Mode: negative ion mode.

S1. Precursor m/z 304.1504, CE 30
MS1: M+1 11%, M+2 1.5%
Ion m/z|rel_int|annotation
74.023|77|C2H4NO2-
129.102|9|C6H13N2O-
185.092|22|C8H13N2O3-
186.123|44|C8H16N3O2-
199.238|10|
213.012|6|
230.114|11|
260.124|100|
304.151|55|precursor
-> Composition C12H22N3O6-; not identified further. Class: Carboxylic acids and derivatives. RT 8.5 min.

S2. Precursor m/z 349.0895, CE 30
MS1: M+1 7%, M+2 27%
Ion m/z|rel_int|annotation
60.962|16|
114.050|17|
281.087|21|C10H17O9- loss of CH5ClO
313.113|100|C11H21O10- loss of HCl
-> Likely formula C11H22O10 ([M+Cl]-, ion C11H22ClO10-). Another ion of the same compound would help confirm this. RT 8.5 min.

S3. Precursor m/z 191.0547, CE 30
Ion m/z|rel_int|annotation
57.033|5|C3H5O-
59.012|4|C2H3O2- acetate or sugar cross-ring ion
73.014|3|
75.029|4|
85.028|46|C4H5O2-
87.007|3|C3H3O3-
93.033|2|C6H5O- loss of CH6O5
99.007|1|
102.947|5|
111.007|4|C5H3O3- loss of C2H8O3
123.081|22|
127.038|2|C6H7O3- loss of CH2O2 + H2O
191.055|100|precursor
-> Likely Quinic acid, O=C(O)C1(O)CC(O)C(O)C(O)C1 (C7H12O6, [M-H]-). Class: Organooxygen compounds. The spectrum may be mixed. RT 8.5 min.
Ranked candidates for C7H12O6 [M-H]-: 0.72 Quinic acid, O=C(O)C1(O)CC(O)C(O)C(O)C1; 0.14 3,4,6-trihydroxy-6-methyloxane-2-carboxylic acid, CC1(O)CC(O)C(O)C(C(=O)O)O1; 0.14 none of these

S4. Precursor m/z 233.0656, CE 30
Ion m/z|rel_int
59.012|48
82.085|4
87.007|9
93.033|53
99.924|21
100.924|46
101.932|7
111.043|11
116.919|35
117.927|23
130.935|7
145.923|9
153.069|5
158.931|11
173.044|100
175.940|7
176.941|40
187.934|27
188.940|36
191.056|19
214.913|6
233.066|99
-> Composition C9H13O7-; not identified further. The spectrum may be mixed. RT 8.6 min.

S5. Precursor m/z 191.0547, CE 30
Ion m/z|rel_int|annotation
57.033|4|C3H5O-
59.012|2|C2H3O2- acetate or sugar cross-ring ion
85.028|37|C4H5O2-
87.007|2|C3H3O3-
93.033|1|
99.007|2|C4H3O3- loss of C3H8O3
102.947|7|
111.007|2|C5H3O3- loss of C2H8O3
127.038|1|C6H7O3- loss of CH2O2 + H2O
129.018|1|
191.055|100|precursor
-> Likely Quinic acid, O=C(O)C1(O)CC(O)C(O)C(O)C1 (C7H12O6, [M-H]-). The spectrum may be mixed. RT 8.7 min.
Ranked candidates for C7H12O6 [M-H]-: 0.81 Quinic acid, O=C(O)C1(O)CC(O)C(O)C(O)C1; 0.19 none of these

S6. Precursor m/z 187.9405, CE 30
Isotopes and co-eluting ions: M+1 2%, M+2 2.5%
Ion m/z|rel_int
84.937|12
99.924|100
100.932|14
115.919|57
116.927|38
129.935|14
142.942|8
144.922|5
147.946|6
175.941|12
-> Likely inorganic or metal-containing ion. RT 8.6 min.

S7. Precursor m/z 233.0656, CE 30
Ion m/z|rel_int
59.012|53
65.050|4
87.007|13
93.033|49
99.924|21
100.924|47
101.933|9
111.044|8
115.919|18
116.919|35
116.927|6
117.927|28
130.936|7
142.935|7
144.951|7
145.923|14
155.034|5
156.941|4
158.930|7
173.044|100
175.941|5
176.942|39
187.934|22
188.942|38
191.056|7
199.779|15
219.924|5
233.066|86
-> Composition C9H13O7-; not identified further. The spectrum may be mixed. RT 8.5 min.

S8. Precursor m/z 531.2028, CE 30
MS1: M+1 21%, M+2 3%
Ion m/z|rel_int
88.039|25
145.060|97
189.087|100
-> Fragments with one fitting formula: 88.039 C3H6NO2-. Tentative formulas, best first: C19H35N2O15- (89% of fragment height). RT 8.6 min.

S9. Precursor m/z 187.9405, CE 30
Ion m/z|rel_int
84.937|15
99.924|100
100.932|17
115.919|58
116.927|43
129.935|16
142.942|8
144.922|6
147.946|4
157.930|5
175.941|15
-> Likely inorganic or metal-containing ion. RT 8.5 min.

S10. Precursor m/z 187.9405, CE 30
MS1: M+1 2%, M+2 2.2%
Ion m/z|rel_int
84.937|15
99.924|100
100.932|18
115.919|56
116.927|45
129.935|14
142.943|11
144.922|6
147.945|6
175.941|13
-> Likely inorganic or metal-containing ion. RT 8.5 min.

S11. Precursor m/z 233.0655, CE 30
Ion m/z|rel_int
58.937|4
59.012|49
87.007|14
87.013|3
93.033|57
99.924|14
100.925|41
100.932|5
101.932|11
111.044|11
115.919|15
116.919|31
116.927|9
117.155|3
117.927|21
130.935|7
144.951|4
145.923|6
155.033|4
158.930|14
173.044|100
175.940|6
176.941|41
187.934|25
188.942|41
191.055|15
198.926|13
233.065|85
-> Composition C9H13O7-; not identified further. The spectrum may be mixed. RT 8.5 min.

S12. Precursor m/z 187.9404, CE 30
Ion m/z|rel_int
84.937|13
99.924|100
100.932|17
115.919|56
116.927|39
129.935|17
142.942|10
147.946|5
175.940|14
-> Likely inorganic or metal-containing ion. RT 8.6 min.

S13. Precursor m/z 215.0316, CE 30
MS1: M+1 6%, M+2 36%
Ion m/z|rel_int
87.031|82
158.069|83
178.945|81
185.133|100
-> Ion formula probably C5H12O7P-. RT 8.5 min.

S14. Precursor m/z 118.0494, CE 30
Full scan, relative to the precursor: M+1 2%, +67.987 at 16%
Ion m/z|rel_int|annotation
55.947|17|
72.008|33|C2H2NO2- loss of C2H6O
74.023|100|C2H4NO2- loss of C2H4O
-> Likely formula C4H9NO3 ([M-H]-, ion C4H8NO3-). This scan alone may not settle the call. RT 8.5 min.
Ranked candidates for C4H9NO3 [M-H]-: 0.08 threonine, CC(O)C(N)C(=O)O; 0.07 2,3-dihydroxybutanamide, CC(O)C(O)C(N)=O; 0.04 O-methylserine, COCC(N)C(=O)O; 0.81 none of these

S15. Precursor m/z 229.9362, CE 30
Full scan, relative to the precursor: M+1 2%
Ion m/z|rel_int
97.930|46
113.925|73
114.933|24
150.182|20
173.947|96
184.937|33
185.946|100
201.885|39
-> Likely inorganic or metal-containing ion. RT 8.6 min.

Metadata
Acquired on: Thermo Q Exactive Plus Orbitrap
Study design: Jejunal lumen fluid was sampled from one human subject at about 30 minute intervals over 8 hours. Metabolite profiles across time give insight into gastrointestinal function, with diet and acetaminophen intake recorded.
Method: HILIC, negative mode
Run type: pooled QC
Run details: material: Jejunum
Title: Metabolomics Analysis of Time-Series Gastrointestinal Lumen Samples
